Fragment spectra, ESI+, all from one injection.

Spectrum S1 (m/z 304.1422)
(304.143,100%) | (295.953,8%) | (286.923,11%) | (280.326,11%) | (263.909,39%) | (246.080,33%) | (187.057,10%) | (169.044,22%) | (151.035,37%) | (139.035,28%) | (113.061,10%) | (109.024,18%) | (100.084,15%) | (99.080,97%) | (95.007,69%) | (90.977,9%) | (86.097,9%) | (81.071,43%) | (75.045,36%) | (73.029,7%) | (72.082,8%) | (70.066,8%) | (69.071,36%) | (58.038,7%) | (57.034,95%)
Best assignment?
By mass alone: 113.061 C6H9O2+, 86.097 C5H12N+, 81.071 C6H9+, 75.045 C3H7O2+, 73.029 C3H5O2+, 72.082 C4H10N+, 70.066 C4H8N+, 69.071 C5H9+, 57.034 C3H5O+. Retention 127 s.

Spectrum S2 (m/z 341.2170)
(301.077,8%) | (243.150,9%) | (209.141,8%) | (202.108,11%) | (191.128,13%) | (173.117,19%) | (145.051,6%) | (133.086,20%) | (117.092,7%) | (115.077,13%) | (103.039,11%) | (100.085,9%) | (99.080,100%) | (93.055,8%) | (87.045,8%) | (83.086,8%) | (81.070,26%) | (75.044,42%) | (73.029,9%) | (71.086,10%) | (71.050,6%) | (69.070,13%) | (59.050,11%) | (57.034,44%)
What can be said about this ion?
Candidate ion formulas, none certain: C15H33O8+ 0.70; C16H29N4O4+ 0.15. If right, neutral C15H32O8, [M+H]+. Under C15H33O8+: peaks explained: 191.128 C9H19O4+, 173.117 C9H17O3+, 133.086 C6H13O3+, 117.092 C6H13O2+, 115.077 C6H11O2+, 103.039 C4H7O3+, 99.080 C6H11O+, 93.055 C3H9O3+, 87.045 C4H7O2+, 83.086 C6H11+, 81.070 C6H9+, 75.044 C3H7O2+, 73.029 C3H5O2+, 71.086 C5H11+, 71.050 C4H7O+, 69.070 C5H9+, 59.050 C3H7O+, 57.034 C3H5O+. Retention 119 s.

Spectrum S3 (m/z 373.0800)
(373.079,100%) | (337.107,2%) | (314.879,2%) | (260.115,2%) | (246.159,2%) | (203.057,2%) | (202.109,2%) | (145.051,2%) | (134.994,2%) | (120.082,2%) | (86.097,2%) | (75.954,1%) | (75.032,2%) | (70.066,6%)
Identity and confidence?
By mass alone: 120.082 C8H10N+, 86.097 C5H12N+, 70.066 C4H8N+. Often a marker: 120.082 (phenylalanine immonium), 86.097 (leucine or isoleucine immonium), 70.066 (proline immonium); isomers are possible. Retention 125 s.

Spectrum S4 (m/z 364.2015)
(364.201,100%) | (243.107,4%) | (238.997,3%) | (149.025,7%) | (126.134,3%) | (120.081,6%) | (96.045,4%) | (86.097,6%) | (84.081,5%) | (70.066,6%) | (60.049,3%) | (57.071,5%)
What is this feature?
Best ion formula, uncertain: C22H26N3O2+. Confidence 0.65. Retention 120 s.
Peak assignments: 364.201 C22H26N3O2+ precursor | 120.081 C8H10N+ | 96.045 C5H6NO+ | 86.097 C5H12N+ | 84.081 C5H10N+ | 70.066 C4H8N+ | 57.071 C4H9+

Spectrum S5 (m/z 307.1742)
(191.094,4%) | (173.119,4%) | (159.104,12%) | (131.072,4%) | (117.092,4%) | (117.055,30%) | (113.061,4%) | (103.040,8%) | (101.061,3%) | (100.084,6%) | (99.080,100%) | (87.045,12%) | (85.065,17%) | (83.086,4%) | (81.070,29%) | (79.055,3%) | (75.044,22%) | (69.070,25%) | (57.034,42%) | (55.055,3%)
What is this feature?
Best ion formula, uncertain: C14H27O7+. This ion alone may not settle the call. Confidence 0.64. Retention 122 s.
Peak assignments: 117.055 C5H9O3+ | 103.040 C4H7O3+ | 99.080 C6H11O+ | 87.045 C4H7O2+ | 85.065 C5H9O+ | 81.070 C6H9+ | 75.044 C3H7O2+ | 69.070 C5H9+ | 57.034 C3H5O+

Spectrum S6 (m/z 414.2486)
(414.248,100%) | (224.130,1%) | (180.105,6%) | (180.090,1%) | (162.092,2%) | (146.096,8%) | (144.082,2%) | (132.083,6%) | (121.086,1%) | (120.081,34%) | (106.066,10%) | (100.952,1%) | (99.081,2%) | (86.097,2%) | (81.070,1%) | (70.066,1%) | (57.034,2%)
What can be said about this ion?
By mass alone: 146.096 C10H12N+, 120.081 C8H10N+, 106.066 C7H8N+, 99.081 C6H11O+, 86.097 C5H12N+. Often a marker: 120.081 (phenylalanine immonium); isomers are possible. Retention 117 s.

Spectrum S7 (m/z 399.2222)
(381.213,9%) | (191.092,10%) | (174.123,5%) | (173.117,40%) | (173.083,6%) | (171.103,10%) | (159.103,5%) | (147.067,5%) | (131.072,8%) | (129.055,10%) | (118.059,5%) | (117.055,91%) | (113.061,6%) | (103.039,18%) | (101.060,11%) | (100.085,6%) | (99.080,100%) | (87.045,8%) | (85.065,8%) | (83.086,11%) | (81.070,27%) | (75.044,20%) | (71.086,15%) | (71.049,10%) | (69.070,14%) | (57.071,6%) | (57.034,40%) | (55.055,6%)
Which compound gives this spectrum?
Candidate ion formulas, none certain: C17H35O10+ 0.79; C18H31N4O6+ 0.09. If right, neutral C17H34O10, [M+H]+. Under C17H35O10+: assigned ions: 381.213 C17H33O9+, 191.092 C8H15O5+, 173.117 C9H17O3+, 129.055 C6H9O3+, 117.055 C5H9O3+, 113.061 C6H9O2+, 103.039 C4H7O3+, 101.060 C5H9O2+, 99.080 C6H11O+, 87.045 C4H7O2+, 85.065 C5H9O+, 83.086 C6H11+, 81.070 C6H9+, 75.044 C3H7O2+, 71.086 C5H11+, 71.049 C4H7O+, 69.070 C5H9+, 57.071 C4H9+, 57.034 C3H5O+, 55.055 C4H7+. Retention 128 s.

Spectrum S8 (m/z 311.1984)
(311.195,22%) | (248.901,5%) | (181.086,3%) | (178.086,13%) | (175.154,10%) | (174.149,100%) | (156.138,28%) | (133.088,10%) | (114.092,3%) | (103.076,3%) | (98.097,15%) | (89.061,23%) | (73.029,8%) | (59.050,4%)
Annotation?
Best ion formula, uncertain: C16H27N2O4+. Confidence 0.75. Retention 127 s.
Ranked candidates for C16H26N2O4 [M+H]+: CC(O)CN(CC(C)O)CC(C)OC(=O)Nc1ccccc1 (in silico) (0.15) | not listed (0.85)
Peak assignments: 311.195 C16H27N2O4+ precursor | 178.086 C10H12NO2+ | 174.149 C9H20NO2+ | 156.138 C9H18NO+ | 98.097 C6H12N+ | 73.029 C3H5O2+

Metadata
Organism or sample type: Homo sapiens
Instrument: Q Exactive
Preparation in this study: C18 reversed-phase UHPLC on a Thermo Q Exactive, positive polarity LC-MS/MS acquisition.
Material: blood plasma
Method: C18 RP-UHPLC, positive mode, Q Exactive
Dataset: ONR HumanStudy
Keywords: Sleep
